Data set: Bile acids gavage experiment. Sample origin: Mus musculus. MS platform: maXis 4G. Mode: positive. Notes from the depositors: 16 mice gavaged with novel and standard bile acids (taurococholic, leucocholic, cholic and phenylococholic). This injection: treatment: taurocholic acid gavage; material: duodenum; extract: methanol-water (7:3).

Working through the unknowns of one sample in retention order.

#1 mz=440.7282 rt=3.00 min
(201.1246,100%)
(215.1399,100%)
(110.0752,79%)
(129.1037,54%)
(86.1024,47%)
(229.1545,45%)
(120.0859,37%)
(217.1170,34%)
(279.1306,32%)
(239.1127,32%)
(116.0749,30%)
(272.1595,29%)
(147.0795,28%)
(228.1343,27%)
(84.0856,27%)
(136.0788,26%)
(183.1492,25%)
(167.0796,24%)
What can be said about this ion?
No formula scored well. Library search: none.

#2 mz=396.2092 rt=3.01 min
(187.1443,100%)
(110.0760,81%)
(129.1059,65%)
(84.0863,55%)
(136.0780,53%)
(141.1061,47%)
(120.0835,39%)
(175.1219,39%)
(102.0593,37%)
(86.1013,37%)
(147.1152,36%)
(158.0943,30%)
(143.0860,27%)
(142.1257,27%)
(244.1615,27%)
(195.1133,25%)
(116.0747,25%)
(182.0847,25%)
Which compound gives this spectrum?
Tentative composition C19H30N3O6+. This scan alone may not settle the call. Much of the strong signal is not assigned to this ion.

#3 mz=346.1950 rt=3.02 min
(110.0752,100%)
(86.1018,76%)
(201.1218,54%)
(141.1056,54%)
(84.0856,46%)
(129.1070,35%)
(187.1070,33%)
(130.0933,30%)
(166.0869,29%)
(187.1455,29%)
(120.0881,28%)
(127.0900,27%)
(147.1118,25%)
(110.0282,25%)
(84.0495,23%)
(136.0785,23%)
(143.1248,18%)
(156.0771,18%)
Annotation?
Tentative composition C15H28N3O6+. This scan alone may not settle the call. Much of the strong signal is not assigned to this ion.

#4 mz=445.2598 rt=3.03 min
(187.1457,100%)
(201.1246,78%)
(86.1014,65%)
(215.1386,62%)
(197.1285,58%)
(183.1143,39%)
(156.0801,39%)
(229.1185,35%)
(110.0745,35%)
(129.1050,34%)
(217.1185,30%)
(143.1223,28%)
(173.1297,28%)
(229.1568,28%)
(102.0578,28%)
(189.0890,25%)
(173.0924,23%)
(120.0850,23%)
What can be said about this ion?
No formula scored well. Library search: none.

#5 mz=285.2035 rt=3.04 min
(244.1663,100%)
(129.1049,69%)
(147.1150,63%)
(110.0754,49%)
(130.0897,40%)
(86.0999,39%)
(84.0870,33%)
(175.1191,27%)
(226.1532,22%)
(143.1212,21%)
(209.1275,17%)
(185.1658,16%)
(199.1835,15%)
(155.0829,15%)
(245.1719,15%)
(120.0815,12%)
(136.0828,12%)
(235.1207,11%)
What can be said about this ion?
No formula scored well. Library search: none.

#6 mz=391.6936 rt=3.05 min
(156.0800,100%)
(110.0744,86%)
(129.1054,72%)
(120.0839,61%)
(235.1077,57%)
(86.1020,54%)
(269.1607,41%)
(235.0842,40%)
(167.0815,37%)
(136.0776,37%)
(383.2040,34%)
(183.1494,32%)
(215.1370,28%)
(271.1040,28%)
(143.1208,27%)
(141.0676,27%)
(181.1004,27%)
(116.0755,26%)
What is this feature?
No formula scored well. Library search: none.

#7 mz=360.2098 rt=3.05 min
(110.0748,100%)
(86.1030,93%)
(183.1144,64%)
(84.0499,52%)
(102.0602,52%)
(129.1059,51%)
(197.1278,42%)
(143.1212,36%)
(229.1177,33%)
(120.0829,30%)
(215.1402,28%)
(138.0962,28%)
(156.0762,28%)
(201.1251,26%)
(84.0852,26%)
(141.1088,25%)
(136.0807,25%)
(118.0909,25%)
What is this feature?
Tentative composition C16H30N3O6+. This scan alone may not settle the call. Much of the strong signal is not assigned to this ion.

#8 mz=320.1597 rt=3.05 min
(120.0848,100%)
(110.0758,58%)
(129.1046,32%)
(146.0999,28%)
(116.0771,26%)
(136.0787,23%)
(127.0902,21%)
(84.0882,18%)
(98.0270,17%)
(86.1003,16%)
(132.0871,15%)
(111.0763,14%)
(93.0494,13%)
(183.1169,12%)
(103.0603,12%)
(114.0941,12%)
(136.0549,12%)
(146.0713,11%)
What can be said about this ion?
No formula scored well. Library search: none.

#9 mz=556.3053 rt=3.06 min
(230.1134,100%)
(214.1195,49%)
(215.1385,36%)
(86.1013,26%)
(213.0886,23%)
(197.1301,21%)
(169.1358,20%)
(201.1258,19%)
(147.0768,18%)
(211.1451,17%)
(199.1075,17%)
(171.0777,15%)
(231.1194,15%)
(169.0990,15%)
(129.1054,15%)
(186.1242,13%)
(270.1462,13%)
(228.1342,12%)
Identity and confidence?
Likely formula C24H41N7O8 ([M+H]+, ion C24H42N7O8+). Estimated probability 0.81.
Peak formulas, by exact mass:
230.1134 C9H16N3O4+
228.1342 C10H18N3O3+
215.1385 C10H19N2O3+
214.1195 C9H16N3O3+
211.1451 C11H19N2O2+
201.1258 C12H15N3+•
199.1075 C9H15N2O3+
197.1301 C10H17N2O2+
186.1242 C8H16N3O2+
171.0777 C7H11N2O3+
147.0768 C5H11N2O3+

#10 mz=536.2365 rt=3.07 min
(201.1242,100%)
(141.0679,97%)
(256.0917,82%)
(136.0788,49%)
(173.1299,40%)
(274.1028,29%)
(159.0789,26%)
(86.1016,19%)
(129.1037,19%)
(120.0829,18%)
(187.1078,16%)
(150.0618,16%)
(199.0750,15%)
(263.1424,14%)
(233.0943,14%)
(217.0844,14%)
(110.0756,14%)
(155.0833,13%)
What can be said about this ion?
No formula scored well. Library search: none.

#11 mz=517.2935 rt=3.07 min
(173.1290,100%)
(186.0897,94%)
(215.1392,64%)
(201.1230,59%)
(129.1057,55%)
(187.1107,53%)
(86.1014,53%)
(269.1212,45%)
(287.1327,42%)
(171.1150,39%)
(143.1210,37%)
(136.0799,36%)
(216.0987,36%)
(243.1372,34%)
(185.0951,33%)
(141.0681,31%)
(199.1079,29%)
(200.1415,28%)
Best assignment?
No formula scored well. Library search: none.

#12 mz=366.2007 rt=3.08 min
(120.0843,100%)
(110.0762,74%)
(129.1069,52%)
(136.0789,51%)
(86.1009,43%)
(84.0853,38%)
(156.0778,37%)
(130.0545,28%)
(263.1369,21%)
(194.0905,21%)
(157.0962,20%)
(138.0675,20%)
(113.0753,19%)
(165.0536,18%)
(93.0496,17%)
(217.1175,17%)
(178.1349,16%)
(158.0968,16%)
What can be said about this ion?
Tentative composition C18H28N3O5+. This scan alone may not settle the call. Much of the strong signal is not assigned to this ion.

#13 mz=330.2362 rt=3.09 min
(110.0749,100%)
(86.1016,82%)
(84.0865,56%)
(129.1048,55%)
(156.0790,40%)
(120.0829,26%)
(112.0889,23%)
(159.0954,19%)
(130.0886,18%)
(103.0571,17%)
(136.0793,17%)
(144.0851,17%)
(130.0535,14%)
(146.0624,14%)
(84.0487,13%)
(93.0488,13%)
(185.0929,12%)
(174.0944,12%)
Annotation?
Tentative composition C16H32N3O4+. This spectrum alone may not be enough to confirm it. Much of the strong signal is not assigned to this ion.

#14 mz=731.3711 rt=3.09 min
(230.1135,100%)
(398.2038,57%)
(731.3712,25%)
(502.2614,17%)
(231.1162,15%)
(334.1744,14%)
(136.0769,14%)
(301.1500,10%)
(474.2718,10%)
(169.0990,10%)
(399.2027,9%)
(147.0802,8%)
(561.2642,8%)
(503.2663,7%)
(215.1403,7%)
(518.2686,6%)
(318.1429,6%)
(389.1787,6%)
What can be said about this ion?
Tentative composition C34H51N8O10+. Estimated probability 0.65.
Peak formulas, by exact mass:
731.3712 precursor
215.1403 C10H19N2O3+
147.0802 C10H11O+
136.0769 C8H10NO+

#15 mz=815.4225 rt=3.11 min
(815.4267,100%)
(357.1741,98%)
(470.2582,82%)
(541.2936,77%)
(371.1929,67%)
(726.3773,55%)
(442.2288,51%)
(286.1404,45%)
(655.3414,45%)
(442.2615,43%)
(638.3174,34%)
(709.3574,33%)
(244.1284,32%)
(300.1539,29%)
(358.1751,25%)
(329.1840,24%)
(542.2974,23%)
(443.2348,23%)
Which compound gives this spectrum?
Tentative composition C34H59N10O13+. Estimated probability 0.69.
Peak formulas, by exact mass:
815.4267 precursor
726.3773 C31H52N9O11+ loss of C3H7NO2
709.3574 C31H49N8O11+ loss of C3H10N2O2

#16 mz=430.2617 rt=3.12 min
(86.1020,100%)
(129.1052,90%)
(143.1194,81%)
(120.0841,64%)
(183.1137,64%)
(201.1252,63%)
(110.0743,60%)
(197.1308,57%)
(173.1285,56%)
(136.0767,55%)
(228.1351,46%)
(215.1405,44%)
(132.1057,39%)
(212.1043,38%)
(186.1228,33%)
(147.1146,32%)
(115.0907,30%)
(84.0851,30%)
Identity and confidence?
By mass alone: 136.0767 C8H10NO+. Possible markers: 136.0767 (tyrosine immonium). No formula scored well. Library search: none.

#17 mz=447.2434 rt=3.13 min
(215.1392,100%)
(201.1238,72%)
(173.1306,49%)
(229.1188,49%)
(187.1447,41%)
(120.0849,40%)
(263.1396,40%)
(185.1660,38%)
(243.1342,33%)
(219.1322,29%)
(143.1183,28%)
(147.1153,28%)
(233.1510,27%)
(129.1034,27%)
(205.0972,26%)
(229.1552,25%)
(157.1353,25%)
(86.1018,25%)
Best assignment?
By mass alone: 129.1034 C6H13N2O+. No formula scored well. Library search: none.

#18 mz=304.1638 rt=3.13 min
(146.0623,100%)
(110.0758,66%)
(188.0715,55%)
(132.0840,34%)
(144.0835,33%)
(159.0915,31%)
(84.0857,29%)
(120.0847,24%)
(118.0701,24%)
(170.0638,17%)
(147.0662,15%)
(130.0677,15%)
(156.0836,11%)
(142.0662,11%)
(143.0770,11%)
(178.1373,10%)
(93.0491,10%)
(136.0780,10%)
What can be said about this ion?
Tentative composition C16H22N3O3+. Much of the strong signal is not assigned to this ion.

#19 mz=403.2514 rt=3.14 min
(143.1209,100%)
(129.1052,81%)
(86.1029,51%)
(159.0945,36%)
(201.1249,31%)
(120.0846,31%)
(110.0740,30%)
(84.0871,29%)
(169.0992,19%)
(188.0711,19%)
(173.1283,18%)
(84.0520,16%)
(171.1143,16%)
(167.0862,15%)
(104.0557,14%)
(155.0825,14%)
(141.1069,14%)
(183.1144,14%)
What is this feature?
Tentative composition C18H35N4O6+. This scan alone may not settle the call. Much of the strong signal is not assigned to this ion.

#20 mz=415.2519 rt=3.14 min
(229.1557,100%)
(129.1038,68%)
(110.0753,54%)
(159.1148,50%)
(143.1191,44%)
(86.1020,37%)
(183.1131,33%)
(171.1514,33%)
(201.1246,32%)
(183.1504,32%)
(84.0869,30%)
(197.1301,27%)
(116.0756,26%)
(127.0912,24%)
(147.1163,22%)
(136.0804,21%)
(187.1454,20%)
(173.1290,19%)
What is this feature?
By mass alone: 143.1191 C7H15N2O+. No formula scored well. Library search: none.

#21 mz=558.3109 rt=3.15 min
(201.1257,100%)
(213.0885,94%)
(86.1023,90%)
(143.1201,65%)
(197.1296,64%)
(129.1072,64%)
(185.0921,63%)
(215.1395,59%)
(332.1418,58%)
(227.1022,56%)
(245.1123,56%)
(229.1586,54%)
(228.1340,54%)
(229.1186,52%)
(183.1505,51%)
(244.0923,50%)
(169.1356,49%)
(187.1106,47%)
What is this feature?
No formula scored well. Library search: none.

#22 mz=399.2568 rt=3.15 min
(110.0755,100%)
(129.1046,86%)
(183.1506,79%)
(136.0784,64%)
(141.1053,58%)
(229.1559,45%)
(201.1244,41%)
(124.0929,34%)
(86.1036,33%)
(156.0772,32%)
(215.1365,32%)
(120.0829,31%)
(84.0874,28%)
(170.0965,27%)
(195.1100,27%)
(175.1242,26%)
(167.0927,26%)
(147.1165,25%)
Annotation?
Tentative composition C19H35N4O5+. This scan alone may not settle the call. Much of the strong signal is not assigned to this ion.

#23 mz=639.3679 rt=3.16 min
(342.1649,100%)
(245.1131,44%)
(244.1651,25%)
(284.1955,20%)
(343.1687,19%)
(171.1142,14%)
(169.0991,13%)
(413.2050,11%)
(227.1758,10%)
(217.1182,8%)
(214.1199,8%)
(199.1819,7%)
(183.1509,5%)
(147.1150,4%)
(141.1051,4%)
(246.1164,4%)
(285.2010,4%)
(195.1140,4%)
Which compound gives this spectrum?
Likely formula C30H50N6O9 ([M+H]+, ion C30H51N6O9+). Likely class: Polypeptides. This scan alone may not settle the call. Estimated probability 0.87.
Peak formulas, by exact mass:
413.2050 C18H29N4O7+
244.1651 C11H22N3O3+
227.1758 C12H23N2O2+
217.1182 C9H17N2O4+
214.1199 C9H16N3O3+
199.1819 C11H23N2O+
171.1142 C8H15N2O2+

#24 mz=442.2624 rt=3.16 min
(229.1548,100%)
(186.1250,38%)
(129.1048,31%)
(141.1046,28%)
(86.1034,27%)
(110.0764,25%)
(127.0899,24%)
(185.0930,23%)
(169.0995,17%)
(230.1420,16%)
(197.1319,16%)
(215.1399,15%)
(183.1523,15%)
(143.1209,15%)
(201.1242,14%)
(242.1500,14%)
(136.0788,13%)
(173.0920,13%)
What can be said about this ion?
Likely formula C20H35N5O6 ([M+H]+, ion C20H36N5O6+). This scan alone may not settle the call. Estimated probability 0.84.
Peak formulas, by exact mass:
242.1500 C11H20N3O3+
229.1548 C11H21N2O3+
215.1399 C10H19N2O3+
201.1242 C9H17N2O3+
197.1319 C15H17+
185.0930 C8H13N2O3+
173.0920 C7H13N2O3+
Ranked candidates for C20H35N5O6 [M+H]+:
CCC(C)C(NC(=O)C1CCCN1C(=O)C(NC(=O)C(N)CC(N)=O)C(C)C)C(=O)O (in silico) 9%
CC(C)CC(NC(=O)C1CCCN1C(=O)C(NC(=O)C(N)CC(N)=O)C(C)C)C(=O)O (in silico) 6%
not listed 85%

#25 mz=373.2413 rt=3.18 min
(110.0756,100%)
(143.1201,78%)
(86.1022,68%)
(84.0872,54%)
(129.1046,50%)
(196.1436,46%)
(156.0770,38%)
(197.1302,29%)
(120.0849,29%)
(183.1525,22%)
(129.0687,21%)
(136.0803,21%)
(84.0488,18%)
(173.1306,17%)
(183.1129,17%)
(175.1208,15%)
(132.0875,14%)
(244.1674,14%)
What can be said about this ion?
Ion formula C17H33N4O5+; adduct and structure open. This scan alone may not settle the call. Much of the strong signal is not assigned to this ion.
